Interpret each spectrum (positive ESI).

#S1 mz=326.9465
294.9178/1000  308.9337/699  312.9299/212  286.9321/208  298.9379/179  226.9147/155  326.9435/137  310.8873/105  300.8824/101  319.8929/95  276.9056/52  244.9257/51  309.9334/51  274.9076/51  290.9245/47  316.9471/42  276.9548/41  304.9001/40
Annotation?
Reads as inorganic or metal-containing ion. Estimated probability 0.80. Eluted at 21 s.

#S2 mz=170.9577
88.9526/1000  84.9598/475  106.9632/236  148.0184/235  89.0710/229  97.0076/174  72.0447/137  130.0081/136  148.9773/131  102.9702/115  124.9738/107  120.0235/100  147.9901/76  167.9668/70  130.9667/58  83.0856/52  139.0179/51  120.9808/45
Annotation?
No confident formula. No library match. Eluted at 32 s.

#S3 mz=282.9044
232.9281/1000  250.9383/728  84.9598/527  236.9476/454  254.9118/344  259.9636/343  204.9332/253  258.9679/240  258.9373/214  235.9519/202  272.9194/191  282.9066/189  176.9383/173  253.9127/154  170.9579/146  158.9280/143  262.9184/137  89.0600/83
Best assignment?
Reads as inorganic or metal-containing ion. Estimated probability 0.80. Eluted at 7 s.

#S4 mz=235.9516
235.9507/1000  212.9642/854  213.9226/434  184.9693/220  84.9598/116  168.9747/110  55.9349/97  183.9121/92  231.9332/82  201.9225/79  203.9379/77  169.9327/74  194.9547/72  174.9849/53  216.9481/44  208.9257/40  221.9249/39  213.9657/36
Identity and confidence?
Reads as inorganic or metal-containing ion. Estimated probability 0.80. Eluted at 35 s.

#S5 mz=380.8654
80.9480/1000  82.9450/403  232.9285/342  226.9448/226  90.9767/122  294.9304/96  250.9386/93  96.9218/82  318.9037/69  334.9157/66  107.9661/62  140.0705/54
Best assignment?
Reads as inorganic or metal-containing ion. Estimated probability 0.65. Eluted at 16 s.

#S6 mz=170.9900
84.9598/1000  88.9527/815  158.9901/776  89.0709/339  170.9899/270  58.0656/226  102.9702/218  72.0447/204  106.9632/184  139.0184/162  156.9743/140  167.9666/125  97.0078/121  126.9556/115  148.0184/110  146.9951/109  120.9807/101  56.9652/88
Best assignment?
No confident formula. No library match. Eluted at 21 s.

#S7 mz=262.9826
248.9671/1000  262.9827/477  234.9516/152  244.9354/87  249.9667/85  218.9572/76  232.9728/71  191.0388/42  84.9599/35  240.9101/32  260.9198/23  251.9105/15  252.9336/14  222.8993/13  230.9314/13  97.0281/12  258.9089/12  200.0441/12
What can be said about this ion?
Reads as inorganic or metal-containing ion. Estimated probability 0.80. Eluted at 20 s.

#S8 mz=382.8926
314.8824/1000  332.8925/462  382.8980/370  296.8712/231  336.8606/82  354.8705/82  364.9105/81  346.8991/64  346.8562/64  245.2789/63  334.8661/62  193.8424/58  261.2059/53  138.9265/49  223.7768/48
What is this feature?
Reads as inorganic or metal-containing ion. Estimated probability 0.80. Eluted at 35 s.

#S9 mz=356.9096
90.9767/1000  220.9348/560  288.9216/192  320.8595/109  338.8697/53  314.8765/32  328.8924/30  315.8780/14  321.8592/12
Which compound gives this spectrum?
Reads as inorganic or metal-containing ion. Estimated probability 0.80. Eluted at 14 s.

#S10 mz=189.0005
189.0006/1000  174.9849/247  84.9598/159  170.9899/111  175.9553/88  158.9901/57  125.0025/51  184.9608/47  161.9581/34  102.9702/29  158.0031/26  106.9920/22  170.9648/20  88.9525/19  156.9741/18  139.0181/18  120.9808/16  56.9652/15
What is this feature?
Likely calcium adduct ion: CaC4H9N2O2S+. Estimated probability 0.54. Eluted at 20 s.

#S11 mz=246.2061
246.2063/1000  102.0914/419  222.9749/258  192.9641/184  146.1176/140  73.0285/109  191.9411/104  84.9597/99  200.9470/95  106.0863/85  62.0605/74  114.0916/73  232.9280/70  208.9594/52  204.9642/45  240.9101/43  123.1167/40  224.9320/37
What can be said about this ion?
C13H28NO3+; most likely C13H27NO3 as [M+H]+. No structure assigned. Eluted at 25 s.

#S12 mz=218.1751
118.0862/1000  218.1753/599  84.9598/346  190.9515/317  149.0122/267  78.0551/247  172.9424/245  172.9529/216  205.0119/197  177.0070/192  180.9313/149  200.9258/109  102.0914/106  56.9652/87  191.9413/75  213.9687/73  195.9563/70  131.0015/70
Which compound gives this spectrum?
Best ion formula, uncertain: C11H24NO3+. The call may need more than this one scan. Much of the strong signal is not assigned to this ion. Eluted at 18 s.

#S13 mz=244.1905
244.1906/1000[precursor]  144.1019/656[C7H14NO2+]  234.9516/330  87.0441/250[C4H7O2+]  104.0705/208[C4H10NO2+]  225.9957/138  230.9303/136  114.0911/111[C6H12NO+]  84.9597/81  221.9252/75  223.9294/67  220.9066/64  232.9338/57  85.0649/52[C5H9O+]  212.9404/43  203.9348/41  220.9795/39  123.1165/39[C9H15+]
What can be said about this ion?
Best ion formula, uncertain: C13H26NO3+. The call may need more than this one scan. Estimated probability 0.71. Eluted at 27 s.

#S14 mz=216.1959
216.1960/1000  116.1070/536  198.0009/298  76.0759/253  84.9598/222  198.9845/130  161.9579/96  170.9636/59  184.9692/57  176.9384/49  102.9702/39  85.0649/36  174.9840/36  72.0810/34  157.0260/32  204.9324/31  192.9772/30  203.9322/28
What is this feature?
C12H26NO2+; most likely C12H25NO2 as [M+H]+. No structure assigned. Eluted at 27 s.

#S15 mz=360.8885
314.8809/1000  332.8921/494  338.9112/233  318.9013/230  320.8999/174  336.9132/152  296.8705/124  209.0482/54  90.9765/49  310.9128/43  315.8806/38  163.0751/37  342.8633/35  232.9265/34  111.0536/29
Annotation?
Reads as inorganic or metal-containing ion. Estimated probability 0.80. Eluted at 14 s.

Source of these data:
Instrument: Q Exactive
Study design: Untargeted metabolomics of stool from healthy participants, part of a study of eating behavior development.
Run type: blank
Method: C18 RP-UHPLC, Q Exactive, positive mode
Data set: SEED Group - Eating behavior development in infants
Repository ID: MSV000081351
